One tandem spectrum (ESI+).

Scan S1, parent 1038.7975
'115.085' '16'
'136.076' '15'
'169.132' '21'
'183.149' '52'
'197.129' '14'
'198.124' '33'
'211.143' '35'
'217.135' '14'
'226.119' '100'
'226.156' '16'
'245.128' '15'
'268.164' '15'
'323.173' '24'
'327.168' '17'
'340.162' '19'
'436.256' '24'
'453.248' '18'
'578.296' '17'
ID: Low-mass fragments fit 136.076 C8H10NO+. tR 5.1 min.

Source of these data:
Organism: Homo sapiens
Instrument: maXis
Sample metadata: material: breast milk; extract: methanol-water (4:1); method: positive ESI, C18 RP-UPLC, maXis Impact, 10 uL injection; clinical group: healthy
Tags: breast milk, GNPS, SEED CMI
